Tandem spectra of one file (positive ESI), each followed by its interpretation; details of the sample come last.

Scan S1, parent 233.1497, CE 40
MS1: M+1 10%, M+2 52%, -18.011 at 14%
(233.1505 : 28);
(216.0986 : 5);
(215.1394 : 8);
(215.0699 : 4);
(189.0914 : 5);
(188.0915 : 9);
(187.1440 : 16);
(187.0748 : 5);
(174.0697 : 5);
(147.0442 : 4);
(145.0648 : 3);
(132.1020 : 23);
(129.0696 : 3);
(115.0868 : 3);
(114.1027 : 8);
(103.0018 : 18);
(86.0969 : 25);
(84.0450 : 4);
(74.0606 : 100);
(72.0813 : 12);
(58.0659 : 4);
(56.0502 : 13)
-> Ion C10H21N2O4+, likely [M+H]+ of C10H20N2O4; structure open. Likely class: Carboxylic acids and derivatives. Eluted at 5.2 min.
Assigned peaks: 56.0502 = C3H6N+ (C7H15NO4 lost); 58.0659 = C3H8N+ (C7H13NO4 lost); 72.0813 = C4H10N+ (C6H11NO4 lost); 74.0606 = C3H8NO+ (C7H13NO3 lost); 84.0450 = C4H6NO+ (C6H15NO3 lost); 86.0969 = C5H12N+ (C5H9NO4 lost); 132.1020 = C6H14NO2+ (C4H7NO2 lost); 187.1440 = C9H19N2O2+ (CH2O2 lost); 188.0915 = C8H14NO4+ (C2H7N lost); 215.1394 = C10H19N2O3+ (H2O lost); 233.1505 = precursor
Candidates for C10H20N2O4 [M+H]+, with the chance of each: Threonylleucine, CC(C)CC(NC(=O)C(N)C(C)O)C(=O)O 30%; Thr-Ile, CCC(C)C(NC(=O)C(N)C(C)O)C(=O)O 10%; something else 60%

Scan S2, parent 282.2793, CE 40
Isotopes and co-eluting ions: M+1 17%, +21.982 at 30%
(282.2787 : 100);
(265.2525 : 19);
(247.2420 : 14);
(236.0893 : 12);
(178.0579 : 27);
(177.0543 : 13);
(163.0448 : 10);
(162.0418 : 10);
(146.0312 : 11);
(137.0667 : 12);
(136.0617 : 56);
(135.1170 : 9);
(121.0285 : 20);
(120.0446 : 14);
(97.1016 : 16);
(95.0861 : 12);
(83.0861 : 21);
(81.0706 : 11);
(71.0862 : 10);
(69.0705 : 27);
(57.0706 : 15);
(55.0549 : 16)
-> The ion is C18H36NO+. May be an in-source fragment. Eluted at 5.2 min.
Assigned peaks: 55.0549 = C4H7+; 57.0706 = C4H9+; 69.0705 = C5H9+; 71.0862 = C5H11+; 81.0706 = C6H9+; 83.0861 = C6H11+ (C12H25NO lost); 95.0861 = C7H11+ (C11H25NO lost); 97.1016 = C7H13+ (C11H23NO lost); 135.1170 = C10H15+ (C8H21NO lost); 247.2420 = C18H31+ (H2O + NH3 lost); 265.2525 = C18H33O+ (NH3 lost); 282.2787 = precursor

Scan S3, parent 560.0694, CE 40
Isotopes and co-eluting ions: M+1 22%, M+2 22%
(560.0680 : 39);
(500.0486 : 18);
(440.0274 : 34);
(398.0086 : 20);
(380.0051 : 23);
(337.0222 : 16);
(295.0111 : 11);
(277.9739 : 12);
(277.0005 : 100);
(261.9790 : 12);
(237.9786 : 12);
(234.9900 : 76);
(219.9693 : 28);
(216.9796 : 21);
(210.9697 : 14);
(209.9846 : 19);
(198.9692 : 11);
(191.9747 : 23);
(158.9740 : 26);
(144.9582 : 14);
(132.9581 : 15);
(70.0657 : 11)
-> Losses from the precursor: C2H4O2 to 500.0486. Low-mass fragments fit 70.0657 C4H8N+. Eluted at 5.2 min.

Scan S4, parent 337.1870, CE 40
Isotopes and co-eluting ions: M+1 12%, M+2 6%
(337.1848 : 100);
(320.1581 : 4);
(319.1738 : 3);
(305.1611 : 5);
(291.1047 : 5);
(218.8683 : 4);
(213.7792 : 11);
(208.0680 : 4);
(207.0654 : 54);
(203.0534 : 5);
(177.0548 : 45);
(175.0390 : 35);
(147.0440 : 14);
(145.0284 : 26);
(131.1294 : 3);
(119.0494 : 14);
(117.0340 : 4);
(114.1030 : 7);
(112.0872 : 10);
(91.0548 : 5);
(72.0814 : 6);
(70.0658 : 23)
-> Candidate ion formulas, none certain: C16H25N4O4+, score 0.81. The first would be C16H24N4O4 as [M+H]+. Assuming C16H25N4O4+: assigned ions: 305.1611 C15H21N4O3+, 207.0654 C11H11O4+, 177.0548 C10H9O3+, 175.0390 C10H7O3+, 147.0440 C9H7O2+, 145.0284 C9H5O2+, 131.1294 C5H15N4+, 119.0494 C8H7O+, 117.0340 C8H5O+, 114.1030 C5H12N3+, 112.0872 C5H10N3+, 91.0548 C7H7+, 72.0814 C4H10N+, 70.0658 C4H8N+. Eluted at 5.2 min.

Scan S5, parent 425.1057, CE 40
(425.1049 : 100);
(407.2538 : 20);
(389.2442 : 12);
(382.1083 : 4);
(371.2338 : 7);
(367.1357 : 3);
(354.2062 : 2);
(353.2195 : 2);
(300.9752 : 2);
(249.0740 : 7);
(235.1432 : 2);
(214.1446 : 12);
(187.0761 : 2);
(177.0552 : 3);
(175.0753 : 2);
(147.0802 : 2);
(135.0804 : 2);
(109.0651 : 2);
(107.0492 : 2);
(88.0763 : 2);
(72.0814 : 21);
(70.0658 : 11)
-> Losses from the precursor: C6H8O6 to 249.0740. Low-mass fragments fit 109.0651 C7H9O+, 107.0492 C7H7O+, 88.0763 C4H10NO+, 72.0814 C4H10N+, 70.0658 C4H8N+. Often a marker: 70.0658 (proline immonium); isomers are possible. The spectrum may be mixed. Eluted at 5.2 min.

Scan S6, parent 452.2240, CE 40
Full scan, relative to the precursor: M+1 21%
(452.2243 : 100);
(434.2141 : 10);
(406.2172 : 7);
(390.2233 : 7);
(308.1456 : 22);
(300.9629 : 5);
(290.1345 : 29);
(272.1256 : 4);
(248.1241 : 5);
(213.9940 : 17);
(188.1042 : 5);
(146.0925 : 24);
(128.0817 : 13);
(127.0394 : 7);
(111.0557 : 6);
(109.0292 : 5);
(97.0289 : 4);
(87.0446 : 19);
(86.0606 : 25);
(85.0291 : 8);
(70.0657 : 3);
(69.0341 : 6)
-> Ion C18H34N3O10+, likely [M+H]+ of C18H33N3O10; structure open. Eluted at 5.2 min.
Assigned peaks: 69.0341 = C4H5O+; 70.0657 = C4H8N+; 85.0291 = C4H5O2+; 86.0606 = C4H8NO+; 87.0446 = C4H7O2+; 97.0289 = C5H5O2+; 109.0292 = C6H5O2+; 111.0557 = C5H7N2O+; 127.0394 = C6H7O3+; 128.0817 = C5H10N3O+; 146.0925 = C5H12N3O2+; 188.1042 = C7H14N3O3+; 248.1241 = C9H18N3O5+; 272.1256 = C11H18N3O5+ (C7H16O5 lost); 290.1345 = C11H20N3O6+ (C7H14O4 lost); 308.1456 = C11H22N3O7+ (C7H12O3 lost); 390.2233 = C17H32N3O7+ (CH2O3 lost); 434.2141 = C18H32N3O9+ (H2O lost); 452.2243 = precursor

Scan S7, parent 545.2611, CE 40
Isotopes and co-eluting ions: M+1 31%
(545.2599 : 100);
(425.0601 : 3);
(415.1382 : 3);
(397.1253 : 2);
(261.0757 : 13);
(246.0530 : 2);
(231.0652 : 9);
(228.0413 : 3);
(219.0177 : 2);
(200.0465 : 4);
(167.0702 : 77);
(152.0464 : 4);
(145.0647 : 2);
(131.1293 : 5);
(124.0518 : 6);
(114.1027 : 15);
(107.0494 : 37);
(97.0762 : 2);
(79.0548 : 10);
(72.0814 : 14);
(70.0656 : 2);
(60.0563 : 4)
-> Low-mass fragments fit 131.1293 C5H15N4+, 114.1027 C5H12N3+, 107.0494 C7H7O+, 79.0548 C6H7+, 72.0814 C4H10N+. Candidate ion formulas, none certain: C27H37N4O8+, score 0.33. Eluted at 5.2 min.

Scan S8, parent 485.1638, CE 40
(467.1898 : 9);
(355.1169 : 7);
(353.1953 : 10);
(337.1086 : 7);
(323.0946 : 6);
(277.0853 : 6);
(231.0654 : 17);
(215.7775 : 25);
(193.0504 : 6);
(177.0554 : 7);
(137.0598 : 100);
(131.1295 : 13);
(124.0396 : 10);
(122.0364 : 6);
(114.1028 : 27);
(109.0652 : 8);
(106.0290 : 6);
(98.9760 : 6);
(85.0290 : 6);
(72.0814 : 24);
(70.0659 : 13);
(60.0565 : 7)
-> Low-mass fragments fit 131.1295 C5H15N4+, 124.0396 C6H6NO2+, 114.1028 C5H12N3+, 109.0652 C7H9O+, 85.0290 C4H5O2+, 72.0814 C4H10N+, 70.0659 C4H8N+. The spectrum may be mixed. Eluted at 5.2 min.

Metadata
Organism: Triticum aestivum
Mass spectrometer: Thermo Q Exactive HF-X Orbitrap
Extract: 80% methanol
Material: grain
Strain: Zhoumai 22
Method: positive polarity, C18
Sample: chromatography: Reversed phase; Thermo Hypersil GOLD C18 (100 x 2.1mm, 1.9um); cultivar: ZM22
Dataset: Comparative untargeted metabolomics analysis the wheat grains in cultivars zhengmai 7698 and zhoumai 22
